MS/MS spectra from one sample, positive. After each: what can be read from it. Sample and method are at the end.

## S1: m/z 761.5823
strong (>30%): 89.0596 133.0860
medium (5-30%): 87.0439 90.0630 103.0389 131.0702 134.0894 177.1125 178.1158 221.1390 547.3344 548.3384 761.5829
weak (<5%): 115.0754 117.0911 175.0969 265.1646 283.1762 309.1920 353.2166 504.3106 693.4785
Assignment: Likely formula C38H78O13 ([M+NH4]+, ion C38H82NO13+). What was isolated is the M+1 isotope of that ion. Estimated probability 0.75. RT = 690 s

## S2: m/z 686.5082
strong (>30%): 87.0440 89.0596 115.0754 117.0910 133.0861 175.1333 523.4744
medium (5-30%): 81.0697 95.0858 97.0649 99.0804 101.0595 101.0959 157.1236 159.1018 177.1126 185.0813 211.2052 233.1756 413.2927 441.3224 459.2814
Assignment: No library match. Formula: undetermined. By mass alone: 159.1018 C8H15O3+, 117.0910 C6H13O2+, 115.0754 C6H11O2+, 101.0595 C5H9O2+, 99.0804 C6H11O+, 97.0649 C6H9O+, 95.0858 C7H11+, 89.0596 C4H9O2+, 87.0440 C4H7O2+, 81.0697 C6H9+. Often a marker: 89.0596 (polyethylene glycol unit); isomers are possible. RT = 716 s

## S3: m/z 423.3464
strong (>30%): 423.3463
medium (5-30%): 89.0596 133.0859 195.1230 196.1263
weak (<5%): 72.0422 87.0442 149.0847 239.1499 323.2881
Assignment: Tentative composition C24H48NaO4+. This ion alone may not settle the call. RT = 731 s

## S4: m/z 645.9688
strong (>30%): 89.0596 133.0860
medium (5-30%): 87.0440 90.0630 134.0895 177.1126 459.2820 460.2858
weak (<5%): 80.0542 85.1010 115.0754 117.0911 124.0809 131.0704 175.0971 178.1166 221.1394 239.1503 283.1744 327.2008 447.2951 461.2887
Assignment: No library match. Formula: undetermined. By mass alone: 89.0596 C4H9O2+, 87.0440 C4H7O2+. Often a marker: 89.0596 (polyethylene glycol unit); isomers are possible. RT = 712 s

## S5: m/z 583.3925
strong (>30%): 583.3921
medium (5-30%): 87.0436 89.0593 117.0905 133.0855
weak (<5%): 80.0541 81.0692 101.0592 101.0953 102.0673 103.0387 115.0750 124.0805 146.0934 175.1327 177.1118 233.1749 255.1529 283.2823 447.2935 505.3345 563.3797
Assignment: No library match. Formula: undetermined. By mass alone: 103.0387 C4H7O3+, 89.0593 C4H9O2+, 87.0436 C4H7O2+, 81.0692 C6H9+. Often a marker: 89.0593 (polyethylene glycol unit); isomers are possible. RT = 670 s

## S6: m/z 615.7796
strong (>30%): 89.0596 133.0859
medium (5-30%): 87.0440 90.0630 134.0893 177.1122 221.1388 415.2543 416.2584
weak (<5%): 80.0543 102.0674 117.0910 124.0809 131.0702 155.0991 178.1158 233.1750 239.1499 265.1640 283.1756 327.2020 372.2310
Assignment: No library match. Formula: undetermined. By mass alone: 89.0596 C4H9O2+, 87.0440 C4H7O2+. Often a marker: 89.0596 (polyethylene glycol unit); isomers are possible. RT = 702 s

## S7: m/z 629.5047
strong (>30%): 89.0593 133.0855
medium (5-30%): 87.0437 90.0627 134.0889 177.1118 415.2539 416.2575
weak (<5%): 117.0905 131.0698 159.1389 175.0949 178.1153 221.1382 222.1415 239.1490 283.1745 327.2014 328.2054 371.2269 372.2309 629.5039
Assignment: [M+NH4]+ of C32H66O10; a weak lead is CCCCCCCCCCCCCCOCCOCCOCCOCCOCCOCCOCCOCCOCCO or something close to it. What was isolated is the M+1 isotope of that ion. Estimated probability 0.58. RT = 766 s

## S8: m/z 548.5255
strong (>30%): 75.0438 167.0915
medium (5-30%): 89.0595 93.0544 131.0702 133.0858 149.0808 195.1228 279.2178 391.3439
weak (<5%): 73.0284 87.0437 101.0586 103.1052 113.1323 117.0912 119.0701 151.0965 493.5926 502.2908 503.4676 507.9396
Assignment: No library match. Formula: undetermined. By mass alone: 131.0702 C6H11O3+, 93.0544 C3H9O3+, 89.0595 C4H9O2+, 75.0438 C3H7O2+. Often a marker: 89.0595 (polyethylene glycol unit); isomers are possible. RT = 729 s

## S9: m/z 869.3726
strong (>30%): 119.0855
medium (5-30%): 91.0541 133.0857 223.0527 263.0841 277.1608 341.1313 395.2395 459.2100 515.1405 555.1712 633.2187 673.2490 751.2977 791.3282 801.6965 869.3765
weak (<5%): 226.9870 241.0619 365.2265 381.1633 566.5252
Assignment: Likely formula C53H58O7P2 ([M+H]+, ion C53H59O7P2+). Estimated probability 0.78. RT = 738 s.
Assigned peaks: 91.0541: C7H7+ | 119.0855: C9H11+ | 223.0527: C11H12O3P+ | 226.9870: C5H9O6P2+ | 263.0841: C14H16O3P+ | 365.2265: C28H29+ | 791.3282: C47H53O7P2+ (C6H6 lost) | 869.3765: C53H59O7P2+ (precursor)
Ranked candidates for C53H58O7P2 [M+H]+: 0.15 CC(C)(c1ccccc1)c1ccc(OP2OCC3(CO2)COP(=O)(Oc2ccc(C(C)(C)c4ccccc4)cc2C(C)(C)c2ccccc2)OC3)c(C(C)(C)c2ccccc2)c1 (in silico) | 0.85 other

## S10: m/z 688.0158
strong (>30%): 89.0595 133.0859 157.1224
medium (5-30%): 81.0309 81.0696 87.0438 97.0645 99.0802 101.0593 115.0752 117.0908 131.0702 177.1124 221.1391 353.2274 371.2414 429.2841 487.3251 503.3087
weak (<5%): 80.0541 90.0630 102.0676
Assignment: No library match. Formula: undetermined. By mass alone: 157.1224 C9H17O2+, 131.0702 C6H11O3+, 117.0908 C6H13O2+, 115.0752 C6H11O2+, 99.0802 C6H11O+, 89.0595 C4H9O2+, 87.0438 C4H7O2+, 81.0696 C6H9+. Often a marker: 89.0595 (polyethylene glycol unit); isomers are possible. RT = 768 s

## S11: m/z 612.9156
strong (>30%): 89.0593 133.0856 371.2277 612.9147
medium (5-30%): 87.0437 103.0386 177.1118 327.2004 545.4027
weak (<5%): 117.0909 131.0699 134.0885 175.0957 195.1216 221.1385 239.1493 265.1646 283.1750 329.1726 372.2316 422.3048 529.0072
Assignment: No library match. Formula: undetermined. By mass alone: 103.0386 C4H7O3+, 89.0593 C4H9O2+, 87.0437 C4H7O2+. Often a marker: 89.0593 (polyethylene glycol unit); isomers are possible. RT = 681 s

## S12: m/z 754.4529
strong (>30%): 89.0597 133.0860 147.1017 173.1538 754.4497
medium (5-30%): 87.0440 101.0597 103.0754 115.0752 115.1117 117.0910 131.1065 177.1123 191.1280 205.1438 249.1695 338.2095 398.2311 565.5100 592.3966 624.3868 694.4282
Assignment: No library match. Ranked ion formulas (unconfirmed): C43H64NO10+ (92% of fragment height); C36H69NO13P+ (96% of fragment height). By mass alone: 173.1538 C10H21O2+, 147.1017 C7H15O3+, 131.1065 C7H15O2+, 117.0910 C6H13O2+, 115.1117 C7H15O+, 115.0752 C6H11O2+, 103.0754 C5H11O2+, 101.0597 C5H9O2+, 89.0597 C4H9O2+, 87.0440 C4H7O2+. Often a marker: 89.0597 (polyethylene glycol unit); isomers are possible. RT = 651 s

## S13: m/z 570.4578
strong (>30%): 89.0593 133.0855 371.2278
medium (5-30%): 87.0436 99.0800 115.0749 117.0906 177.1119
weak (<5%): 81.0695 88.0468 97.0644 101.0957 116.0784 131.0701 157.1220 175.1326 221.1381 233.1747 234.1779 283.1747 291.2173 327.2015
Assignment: Tentative composition C29H64NO9+. Estimated probability 0.55. RT = 720 s.
Assigned peaks: 87.0436: C4H7O2+ | 89.0593: C4H9O2+ | 97.0644: C6H9O+ | 99.0800: C6H11O+ | 115.0749: C6H11O2+ | 117.0906: C6H13O2+ | 175.1326: C9H19O3+ | 177.1119: C8H17O4+ | 233.1747: C12H25O4+ | 283.1747: C12H27O7+ | 371.2278: C16H35O9+

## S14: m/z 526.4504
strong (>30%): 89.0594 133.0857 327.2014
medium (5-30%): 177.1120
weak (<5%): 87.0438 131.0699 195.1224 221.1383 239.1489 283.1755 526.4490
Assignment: Tentative composition C28H62NO7+. What was isolated is the M+2 isotope of that ion. Estimated probability 0.69. RT = 731 s

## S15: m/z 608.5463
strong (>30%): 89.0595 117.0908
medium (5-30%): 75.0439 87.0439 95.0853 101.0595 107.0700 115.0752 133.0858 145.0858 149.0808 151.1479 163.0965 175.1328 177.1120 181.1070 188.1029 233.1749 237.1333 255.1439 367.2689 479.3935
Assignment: Likely formula C34H70O7 ([M+NH4]+, ion C34H74NO7+). Estimated probability 0.85. RT = 675 s.
Assigned peaks: 75.0439: C3H7O2+ | 87.0439: C4H7O2+ | 95.0853: C7H11+ | 101.0595: C5H9O2+ | 107.0700: C4H11O3+ | 115.0752: C6H11O2+ | 117.0908: C6H13O2+ | 145.0858: C7H13O3+ | 149.0808: C6H13O4+ | 151.1479: C11H19+ | 163.0965: C7H15O4+ | 175.1328: C9H19O3+ | 181.1070: C7H17O5+ | 233.1749: C12H25O4+ | 237.1333: C10H21O6+ | 255.1439: C10H23O7+ | 367.2689: C18H39O7+ | 479.3935: C26H55O7+

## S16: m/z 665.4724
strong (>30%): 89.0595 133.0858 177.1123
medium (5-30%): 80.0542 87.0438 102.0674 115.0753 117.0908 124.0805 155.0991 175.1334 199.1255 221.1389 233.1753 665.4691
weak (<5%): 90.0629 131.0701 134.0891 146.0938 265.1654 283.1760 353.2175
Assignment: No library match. Formula: undetermined. By mass alone: 117.0908 C6H13O2+, 115.0753 C6H11O2+, 89.0595 C4H9O2+, 87.0438 C4H7O2+. Often a marker: 89.0595 (polyethylene glycol unit); isomers are possible. RT = 672 s

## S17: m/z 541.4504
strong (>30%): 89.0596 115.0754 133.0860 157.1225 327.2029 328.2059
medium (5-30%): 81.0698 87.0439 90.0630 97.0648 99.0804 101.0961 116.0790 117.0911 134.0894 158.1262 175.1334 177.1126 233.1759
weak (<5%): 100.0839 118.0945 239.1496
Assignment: Tentative composition C28H62NO8+. What was isolated is the M+1 isotope of that ion. Estimated probability 0.53. RT = 695 s

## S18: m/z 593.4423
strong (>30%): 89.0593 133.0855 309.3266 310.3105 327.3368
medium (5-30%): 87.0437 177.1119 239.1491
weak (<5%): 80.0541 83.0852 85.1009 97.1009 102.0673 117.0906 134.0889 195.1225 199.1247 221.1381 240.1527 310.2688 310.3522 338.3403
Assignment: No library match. Formula: undetermined. By mass alone: 89.0593 C4H9O2+, 87.0437 C4H7O2+. Often a marker: 89.0593 (polyethylene glycol unit); isomers are possible. RT = 761 s

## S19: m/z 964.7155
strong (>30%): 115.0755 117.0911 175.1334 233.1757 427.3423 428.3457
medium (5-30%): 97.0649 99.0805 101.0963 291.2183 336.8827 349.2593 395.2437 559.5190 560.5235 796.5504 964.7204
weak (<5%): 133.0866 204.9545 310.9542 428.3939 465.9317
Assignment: Tentative composition C48H102NO17+. Estimated probability 0.76. RT = 713 s.
Assigned peaks: 97.0649: C6H9O+ | 99.0805: C6H11O+ | 101.0963: C6H13O+ | 115.0755: C6H11O2+ | 117.0911: C6H13O2+ | 175.1334: C9H19O3+ | 233.1757: C12H25O4+ | 349.2593: C18H37O6+ | 395.2437: C22H35O6+ | 427.3423: C25H47O5+ | 428.3457: C32H44+• | 560.5235: C33H70NO5+ | 964.7204: C48H102NO17+ (precursor)

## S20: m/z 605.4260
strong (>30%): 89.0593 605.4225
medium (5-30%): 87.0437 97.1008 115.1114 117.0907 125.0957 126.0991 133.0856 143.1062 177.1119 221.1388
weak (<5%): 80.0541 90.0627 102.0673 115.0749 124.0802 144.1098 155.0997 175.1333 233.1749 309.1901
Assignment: [M+Na]+ of C30H62O10; probably Polidocanol, CCCCCCCCCCCCOCCOCCOCCOCCOCCOCCOCCOCCOCCO or a near isomer. Class: Organooxygen compounds. This ion alone may not settle the call. Estimated probability 0.79. RT = 713 s.
Assigned peaks: 87.0437: C4H7O2+ | 89.0593: C4H9O2+ | 97.1008: C7H13+ | 115.0749: C6H11O2+ | 115.1114: C7H15O+ | 117.0907: C6H13O2+ | 125.0957: C8H13O+ | 143.1062: C8H15O2+ | 175.1333: C9H19O3+ | 177.1119: C8H17O4+ | 221.1388: C10H21O5+ | 233.1749: C12H25O4+ | 309.1901: C14H29O7+ | 605.4225: C30H62NaO10+ (precursor)

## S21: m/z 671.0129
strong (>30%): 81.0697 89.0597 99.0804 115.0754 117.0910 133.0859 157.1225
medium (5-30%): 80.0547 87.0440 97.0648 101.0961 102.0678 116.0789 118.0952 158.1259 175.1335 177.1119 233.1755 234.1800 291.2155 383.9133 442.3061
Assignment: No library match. Ranked ion formulas (unconfirmed): C15H21N4O22P2+ (85% of fragment height). By mass alone: 157.1225 C9H17O2+, 117.0910 C6H13O2+, 115.0754 C6H11O2+, 101.0961 C6H13O+, 99.0804 C6H11O+, 97.0648 C6H9O+, 89.0597 C4H9O2+, 87.0440 C4H7O2+, 81.0697 C6H9+. Often a marker: 89.0597 (polyethylene glycol unit); isomers are possible. RT = 754 s

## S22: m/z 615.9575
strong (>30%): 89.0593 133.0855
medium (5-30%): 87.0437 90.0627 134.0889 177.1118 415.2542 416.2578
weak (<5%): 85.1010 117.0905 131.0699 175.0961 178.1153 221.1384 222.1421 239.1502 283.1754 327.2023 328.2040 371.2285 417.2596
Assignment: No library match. Formula: undetermined. By mass alone: 89.0593 C4H9O2+, 87.0437 C4H7O2+. Often a marker: 89.0593 (polyethylene glycol unit); isomers are possible. RT = 760 s

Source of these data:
Organism: Burkholderia
MS platform: Orbitrap ID-X
Preparation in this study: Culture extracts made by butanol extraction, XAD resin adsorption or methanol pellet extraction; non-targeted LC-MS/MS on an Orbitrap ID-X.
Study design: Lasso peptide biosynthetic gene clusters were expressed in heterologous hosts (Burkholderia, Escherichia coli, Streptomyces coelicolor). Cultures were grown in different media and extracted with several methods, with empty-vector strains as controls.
Method: Orbitrap ID-X LC-MS/MS
Extract: XAD resin
Project: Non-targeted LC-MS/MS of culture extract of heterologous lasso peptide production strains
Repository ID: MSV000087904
